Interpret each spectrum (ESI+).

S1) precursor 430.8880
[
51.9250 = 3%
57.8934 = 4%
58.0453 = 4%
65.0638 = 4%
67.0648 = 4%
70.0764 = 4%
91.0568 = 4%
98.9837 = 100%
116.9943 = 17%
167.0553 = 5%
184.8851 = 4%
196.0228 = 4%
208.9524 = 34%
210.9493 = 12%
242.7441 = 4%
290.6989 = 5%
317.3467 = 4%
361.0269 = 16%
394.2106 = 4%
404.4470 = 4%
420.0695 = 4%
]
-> Likely inorganic or metal-containing ion. (p = 0.80). It comes off at 0.1 min.

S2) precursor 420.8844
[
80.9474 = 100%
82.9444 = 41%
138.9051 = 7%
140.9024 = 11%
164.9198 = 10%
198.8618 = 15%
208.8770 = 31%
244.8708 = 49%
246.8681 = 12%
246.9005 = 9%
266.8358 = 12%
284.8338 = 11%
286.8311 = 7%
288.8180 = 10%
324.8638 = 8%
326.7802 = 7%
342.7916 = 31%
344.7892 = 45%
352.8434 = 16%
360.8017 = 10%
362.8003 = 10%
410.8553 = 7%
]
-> Likely inorganic or metal-containing ion. (p = 0.65). It comes off at 0.6 min.

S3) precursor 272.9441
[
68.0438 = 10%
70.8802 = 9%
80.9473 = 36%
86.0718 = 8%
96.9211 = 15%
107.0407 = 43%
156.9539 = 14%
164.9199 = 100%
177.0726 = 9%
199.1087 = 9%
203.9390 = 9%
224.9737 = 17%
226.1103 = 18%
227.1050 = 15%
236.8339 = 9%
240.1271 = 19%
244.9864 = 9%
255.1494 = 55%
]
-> Likely inorganic or metal-containing ion. A better scan would help confirm this. (p = 0.78). It comes off at 0.6 min.

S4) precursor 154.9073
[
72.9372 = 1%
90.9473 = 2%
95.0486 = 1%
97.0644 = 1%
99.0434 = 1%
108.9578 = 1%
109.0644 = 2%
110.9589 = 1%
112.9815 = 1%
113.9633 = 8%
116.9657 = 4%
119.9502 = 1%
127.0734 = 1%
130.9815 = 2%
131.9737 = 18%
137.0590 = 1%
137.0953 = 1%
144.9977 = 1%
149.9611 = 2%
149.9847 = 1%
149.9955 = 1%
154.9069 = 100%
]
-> Likely inorganic or metal-containing ion. (p = 0.80). It comes off at 1.0 min.

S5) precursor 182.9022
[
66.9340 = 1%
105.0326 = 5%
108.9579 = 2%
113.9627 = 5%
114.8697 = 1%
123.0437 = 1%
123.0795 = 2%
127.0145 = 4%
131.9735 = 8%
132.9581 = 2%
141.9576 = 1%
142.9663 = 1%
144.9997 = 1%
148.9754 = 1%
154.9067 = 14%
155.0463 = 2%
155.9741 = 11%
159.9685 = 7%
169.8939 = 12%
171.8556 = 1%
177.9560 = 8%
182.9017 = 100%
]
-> Likely inorganic or metal-containing ion. (p = 0.80). It comes off at 1.0 min.

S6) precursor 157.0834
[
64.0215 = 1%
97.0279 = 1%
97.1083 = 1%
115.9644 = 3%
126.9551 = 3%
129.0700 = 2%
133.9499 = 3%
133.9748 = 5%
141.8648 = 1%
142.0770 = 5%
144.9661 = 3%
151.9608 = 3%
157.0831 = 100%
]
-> Fragments with one fitting formula: 97.0279 C5H5O2+. No formula scored well. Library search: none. It comes off at 2.3 min.

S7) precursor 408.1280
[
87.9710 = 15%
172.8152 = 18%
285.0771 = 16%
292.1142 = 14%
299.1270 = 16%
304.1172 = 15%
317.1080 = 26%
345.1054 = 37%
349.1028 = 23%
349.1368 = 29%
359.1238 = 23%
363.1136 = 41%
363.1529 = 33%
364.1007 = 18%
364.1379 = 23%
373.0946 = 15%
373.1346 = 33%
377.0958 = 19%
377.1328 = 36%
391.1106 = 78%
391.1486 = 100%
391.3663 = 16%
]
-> Neutral losses: CO2 to 364.1379. No formula scored well. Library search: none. It comes off at 2.5 min.

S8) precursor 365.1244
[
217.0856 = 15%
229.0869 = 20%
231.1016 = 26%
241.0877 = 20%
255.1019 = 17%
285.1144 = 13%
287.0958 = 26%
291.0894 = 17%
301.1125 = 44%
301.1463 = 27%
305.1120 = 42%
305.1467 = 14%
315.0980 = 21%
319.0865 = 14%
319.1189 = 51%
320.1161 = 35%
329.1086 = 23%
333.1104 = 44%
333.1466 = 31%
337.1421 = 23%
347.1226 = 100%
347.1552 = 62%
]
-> Neutral losses: CH2O2 to 319.1189. No formula scored well. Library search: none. It comes off at 2.8 min.

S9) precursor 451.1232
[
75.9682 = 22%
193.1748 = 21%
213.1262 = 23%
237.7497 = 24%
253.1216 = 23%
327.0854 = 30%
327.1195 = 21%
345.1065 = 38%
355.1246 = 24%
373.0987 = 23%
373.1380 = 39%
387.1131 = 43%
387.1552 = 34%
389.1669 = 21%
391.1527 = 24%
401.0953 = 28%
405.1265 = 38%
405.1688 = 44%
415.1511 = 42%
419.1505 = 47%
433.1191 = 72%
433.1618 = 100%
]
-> No formula scored well. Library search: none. It comes off at 2.9 min.

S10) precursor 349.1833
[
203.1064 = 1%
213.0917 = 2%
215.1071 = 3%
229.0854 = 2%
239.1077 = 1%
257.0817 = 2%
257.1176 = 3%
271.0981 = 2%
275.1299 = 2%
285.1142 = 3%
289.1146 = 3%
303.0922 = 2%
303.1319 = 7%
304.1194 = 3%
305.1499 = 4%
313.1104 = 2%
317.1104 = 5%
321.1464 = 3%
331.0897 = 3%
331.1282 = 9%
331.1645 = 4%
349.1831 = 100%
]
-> Ion formula probably C14H30NaO8+. Another ion of the same compound would help confirm this. It comes off at 3.0 min.

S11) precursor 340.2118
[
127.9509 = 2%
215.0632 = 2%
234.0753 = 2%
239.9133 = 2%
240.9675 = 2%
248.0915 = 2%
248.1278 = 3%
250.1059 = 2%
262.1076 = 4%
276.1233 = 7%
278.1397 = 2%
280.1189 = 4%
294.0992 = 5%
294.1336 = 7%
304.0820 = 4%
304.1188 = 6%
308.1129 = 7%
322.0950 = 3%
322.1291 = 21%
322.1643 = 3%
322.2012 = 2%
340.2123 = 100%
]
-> Likely calcium adduct ion: CaC12H34N3O5+. (p = 0.52). It comes off at 3.0 min.

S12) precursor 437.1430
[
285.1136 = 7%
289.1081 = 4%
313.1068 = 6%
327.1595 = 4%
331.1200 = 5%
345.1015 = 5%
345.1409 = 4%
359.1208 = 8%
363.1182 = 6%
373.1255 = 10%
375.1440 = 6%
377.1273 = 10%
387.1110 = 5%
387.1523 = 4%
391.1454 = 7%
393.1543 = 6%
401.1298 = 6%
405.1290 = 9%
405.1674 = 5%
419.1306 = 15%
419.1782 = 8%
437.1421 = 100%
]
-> Ion formula probably C21H25O10+. A better scan would help confirm this. It comes off at 3.7 min.

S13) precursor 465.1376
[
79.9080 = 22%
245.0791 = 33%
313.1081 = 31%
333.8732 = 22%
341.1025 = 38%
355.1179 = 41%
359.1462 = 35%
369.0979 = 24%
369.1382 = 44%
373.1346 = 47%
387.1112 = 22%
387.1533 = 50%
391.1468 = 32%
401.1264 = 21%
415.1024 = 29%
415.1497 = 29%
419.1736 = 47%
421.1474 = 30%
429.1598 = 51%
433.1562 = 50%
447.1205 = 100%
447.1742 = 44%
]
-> Neutral losses: HCl to 429.1598, CO2 to 421.1474. No formula scored well. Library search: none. It comes off at 3.8 min.

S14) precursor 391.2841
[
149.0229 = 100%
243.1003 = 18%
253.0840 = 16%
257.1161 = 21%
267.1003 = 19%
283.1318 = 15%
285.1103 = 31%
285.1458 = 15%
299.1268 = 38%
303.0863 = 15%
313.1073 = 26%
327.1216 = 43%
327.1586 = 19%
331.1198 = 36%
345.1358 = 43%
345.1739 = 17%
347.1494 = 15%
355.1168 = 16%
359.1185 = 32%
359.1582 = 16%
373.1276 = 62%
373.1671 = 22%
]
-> Ion formula probably C24H39O4+. It comes off at 4.0 min.

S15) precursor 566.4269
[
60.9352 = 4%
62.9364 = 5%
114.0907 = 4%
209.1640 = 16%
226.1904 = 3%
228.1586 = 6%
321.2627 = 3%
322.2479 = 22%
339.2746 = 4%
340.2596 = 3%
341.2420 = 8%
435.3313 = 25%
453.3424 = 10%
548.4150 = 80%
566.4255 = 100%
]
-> Ion C30H56N5O5+, likely [M+H]+ of C30H55N5O5; structure open. (p = 0.82). It comes off at 4.3 min.
Chance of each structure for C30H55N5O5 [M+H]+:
  O=C1CCCCCNC(=O)CCCCCNC(=O)CCCCCNC(=O)CCCCCNC(=O)CCCCCN1, p=0.45
  something else, p=0.55
Peak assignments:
  566.4255 C30H56N5O5+ (precursor)
  548.4150 C30H54N5O4+ loss of H2O
  453.3424 C24H45N4O4+
  435.3313 C24H43N4O3+
  341.2420 C18H33N2O4+
  339.2746 C18H35N4O2+
  322.2479 C18H32N3O2+
  228.1586 C12H22NO3+
  209.1640 C12H21N2O+
  114.0907 C6H12NO+

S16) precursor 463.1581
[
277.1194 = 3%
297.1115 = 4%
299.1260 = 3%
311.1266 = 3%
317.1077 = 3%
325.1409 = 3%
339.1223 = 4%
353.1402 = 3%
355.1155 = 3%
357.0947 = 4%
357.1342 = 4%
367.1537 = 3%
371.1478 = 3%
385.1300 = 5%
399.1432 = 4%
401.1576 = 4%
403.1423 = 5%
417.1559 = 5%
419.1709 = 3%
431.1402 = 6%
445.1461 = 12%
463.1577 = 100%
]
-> Ion formula probably C23H27O10+. (p = 0.57). It comes off at 4.4 min.
Chance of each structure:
  deacetylsergeolide, COC(=O)C12OCC34C(CC5C(C)C6=CC(=O)OC6=CC5(C)C3C(O)C1O)OC(=O)C(O)C24 as [M+H]+, p=0.15
  Isobrucein B, COC(=O)C12OCC34C(CC5C(C)=CC(=O)C(O)C5(C)C3C(O)C1O)OC(=O)C(OC(C)=O)C24 as [M+H-H2O]+, p=0.06
  something else, p=0.79
Peak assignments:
  463.1577 C23H27O10+ (precursor)
  445.1461 C23H25O9+ loss of H2O
  401.1576 C22H25O7+ loss of CH2O3
  399.1432 C22H23O7+ loss of CH2O2 + H2O
  371.1478 C21H23O6+ loss of C2H4O4
  367.1537 C22H23O5+ loss of CH4O5
  357.0947 C19H17O7+
  355.1155 C20H19O6+
  339.1223 C20H19O5+
  325.1409 C20H21O4+
  311.1266 C19H19O4+
  299.1260 C18H19O4+
  297.1115 C18H17O4+

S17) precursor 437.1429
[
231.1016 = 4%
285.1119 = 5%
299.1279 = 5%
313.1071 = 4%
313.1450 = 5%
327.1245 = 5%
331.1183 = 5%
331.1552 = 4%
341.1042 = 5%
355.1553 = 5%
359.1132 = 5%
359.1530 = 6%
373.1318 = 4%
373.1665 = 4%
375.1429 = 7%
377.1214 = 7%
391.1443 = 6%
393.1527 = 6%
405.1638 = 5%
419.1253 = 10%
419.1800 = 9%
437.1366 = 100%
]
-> Neutral losses: CO2 to 393.1527, C2H4O2 to 377.1214. No formula scored well. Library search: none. It comes off at 4.6 min.

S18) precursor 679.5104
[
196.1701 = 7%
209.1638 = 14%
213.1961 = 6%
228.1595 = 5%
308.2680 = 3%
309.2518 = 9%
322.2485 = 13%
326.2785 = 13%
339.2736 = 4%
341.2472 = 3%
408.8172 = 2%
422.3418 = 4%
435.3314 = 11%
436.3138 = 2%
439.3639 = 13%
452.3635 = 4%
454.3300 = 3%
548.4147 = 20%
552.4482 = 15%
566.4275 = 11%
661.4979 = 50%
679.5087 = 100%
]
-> Ion formula probably C36H67N6O6+. (p = 0.57). It comes off at 4.7 min.
Chance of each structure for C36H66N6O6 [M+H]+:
  O=C1CCCCC(=O)NCCCCCCNC(=O)CCCCC(=O)NCCCCCCNC(=O)CCCCC(=O)NCCCCCCN1, p=0.13
  O=C1CCCCCNC(=O)CCCCCNC(=O)CCCCCNC(=O)CCCCCNC(=O)CCCCCNC(=O)CCCCCN1, p=0.08
  something else, p=0.79
Peak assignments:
  679.5087 C36H67N6O6+ (precursor)
  661.4979 C36H65N6O5+ loss of H2O
  548.4147 C30H54N5O4+
  435.3314 C24H43N4O3+
  341.2472 C23H33O2+
  339.2736 C18H35N4O2+
  326.2785 C18H36N3O2+
  322.2485 C18H32N3O2+
  309.2518 C18H33N2O2+
  308.2680 C18H34N3O+
  228.1595 C12H22NO3+
  213.1961 C12H25N2O+
  209.1638 C12H21N2O+

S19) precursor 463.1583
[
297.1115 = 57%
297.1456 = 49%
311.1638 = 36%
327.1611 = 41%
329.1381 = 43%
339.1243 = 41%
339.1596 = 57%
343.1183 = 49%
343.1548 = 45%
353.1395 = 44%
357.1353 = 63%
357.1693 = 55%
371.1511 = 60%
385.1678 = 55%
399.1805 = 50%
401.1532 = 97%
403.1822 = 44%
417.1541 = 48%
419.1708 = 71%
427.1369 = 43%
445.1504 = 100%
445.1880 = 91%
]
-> Neutral losses: 2 H2O to 427.1369. No formula scored well. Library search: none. It comes off at 5.2 min.

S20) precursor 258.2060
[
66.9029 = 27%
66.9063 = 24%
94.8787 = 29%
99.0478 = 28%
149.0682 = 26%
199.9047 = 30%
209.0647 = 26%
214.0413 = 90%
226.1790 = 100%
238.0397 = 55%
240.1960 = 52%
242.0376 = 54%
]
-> Ion formula probably C14H28NO3+. It comes off at 7.2 min.

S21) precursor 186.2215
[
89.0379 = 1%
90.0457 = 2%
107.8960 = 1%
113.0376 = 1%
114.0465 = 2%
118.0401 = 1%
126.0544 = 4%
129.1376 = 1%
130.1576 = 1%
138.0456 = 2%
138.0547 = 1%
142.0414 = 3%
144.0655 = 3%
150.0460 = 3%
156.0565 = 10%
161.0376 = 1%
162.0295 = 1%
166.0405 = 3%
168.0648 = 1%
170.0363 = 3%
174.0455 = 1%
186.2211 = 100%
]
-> Composition C12H28N+; not identified further. A better scan would help confirm this. It comes off at 7.6 min.

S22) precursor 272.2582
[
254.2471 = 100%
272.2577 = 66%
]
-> Ion C16H34NO2+, likely [M+H]+ of C16H33NO2; structure open. A better scan would help confirm this. (p = 0.76). It comes off at 7.6 min.
Chance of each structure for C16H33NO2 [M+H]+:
  3-dehydrohexadecasphinganine, CCCCCCCCCCCCCC(=O)C(N)CO, p=0.14
  2-hydroxy-N-methylpentadecanamide, CCCCCCCCCCCCCC(O)C(=O)NC, p=0.05
  something else, p=0.81
Peak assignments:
  272.2577 C16H34NO2+ (precursor)
  254.2471 C16H32NO+ loss of H2O

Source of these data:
Source given for the study: environmental samples
Mass spectrometer: Q Exactive
Setting: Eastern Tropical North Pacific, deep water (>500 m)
Material: deep seawater dissolved organic matter
Data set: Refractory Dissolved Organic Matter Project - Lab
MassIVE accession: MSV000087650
